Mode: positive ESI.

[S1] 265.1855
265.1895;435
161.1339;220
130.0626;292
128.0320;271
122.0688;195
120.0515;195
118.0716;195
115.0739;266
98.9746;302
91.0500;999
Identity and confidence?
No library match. No confident formula. Retention time: 18.2 min.

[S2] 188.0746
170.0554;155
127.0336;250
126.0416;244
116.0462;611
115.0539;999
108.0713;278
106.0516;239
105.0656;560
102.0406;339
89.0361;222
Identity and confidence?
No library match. No confident formula. Retention time: 18.3 min.

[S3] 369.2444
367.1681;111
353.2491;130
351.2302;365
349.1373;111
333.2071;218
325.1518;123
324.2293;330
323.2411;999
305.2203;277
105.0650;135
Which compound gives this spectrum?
Best ion formula, uncertain: C24H33O3+. Retention time: 18.2 min.

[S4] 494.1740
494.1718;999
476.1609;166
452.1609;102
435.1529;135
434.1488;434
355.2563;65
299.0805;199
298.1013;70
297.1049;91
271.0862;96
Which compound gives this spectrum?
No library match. Candidate ion formulas, none certain: C29H24N3O5+ (score 0.36, explains 89%). Losses from the precursor: H2O to 476.1609, C2H2O to 452.1609, C2H4O2 to 434.1488. Retention time: 18.2 min.

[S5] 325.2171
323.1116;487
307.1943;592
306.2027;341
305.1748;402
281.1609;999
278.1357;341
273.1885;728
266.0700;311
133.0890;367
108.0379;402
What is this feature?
Best ion formula, uncertain: C22H29O2+. This ion alone may not settle the call. Some main peaks are unassigned, so the spectrum may be mixed. Retention time: 18.1 min.

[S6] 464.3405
446.3223;59
430.3188;49
429.3179;252
428.3157;999 <C27H42NO3+ (2 H2O lost)>
340.2740;61
339.2675;195 <C24H35O+>
322.2633;29
321.2581;70 <C24H33+>
107.0804;45
105.0660;46
Annotation?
Likely CC(CCC(=O)NCCC(=O)O)C1CCC2C3CCC4CC(O)CCC4(C)C3CC(O)C12C or a close isomer (C27H45NO5, [M+H]+). Retention time: 18.2 min.

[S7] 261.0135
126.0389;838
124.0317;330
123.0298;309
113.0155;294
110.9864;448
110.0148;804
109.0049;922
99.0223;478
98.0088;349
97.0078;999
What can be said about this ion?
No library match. No confident formula. Retention time: 18.3 min.

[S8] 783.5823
392.2839;149
391.2851;296 <C24H39O4+>
376.2987;110 <C24H40O3+•>
375.2883;380 <C24H39O3+>
373.2745;221 <C24H37O3+>
358.2781;280
357.2798;999 <C24H37O2+>
356.2688;103 <C24H36O2+•>
355.2654;166 <C24H35O2+>
289.0007;134
Annotation?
Best ion formula, uncertain: C48H79O8+. Retention time: 18.3 min.
Possible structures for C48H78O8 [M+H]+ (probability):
  CC(CCC(=O)OC1CCC2(C)C(C1)CC(O)C1C2CC(O)C2(C)C(C(C)CCC(=O)O)CCC12)C1CCC2C3CCC4CC(O)CCC4(C)C3CC(O)C12C (0.27)
  CC(CCC(=O)O)C1CCC2C3C(O)CC4CC(OC(=O)CCC(C)C5CCC6C7C(O)CC8CC(O)CCC8(C)C7CC(O)C56C)CCC4(C)C3CCC12C (0.14)
  CC(CCC(=O)OC1CCC2(C)C(C1)CC(O)C1C2CC(O)C2(C)C(C(C)CCC(=O)O)CCC12)C1CCC2C3C(O)CC4CC(O)CCC4(C)C3CCC12C (0.04)
  not listed (0.55)

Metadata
Organism or sample type: Bacillus velezensis
Instrument: micrOTOF-Q II
Preparation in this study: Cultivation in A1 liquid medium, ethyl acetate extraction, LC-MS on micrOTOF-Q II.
Run details: medium: A1 liquid medium; extract: ethyl acetate; material: culture extract
Project: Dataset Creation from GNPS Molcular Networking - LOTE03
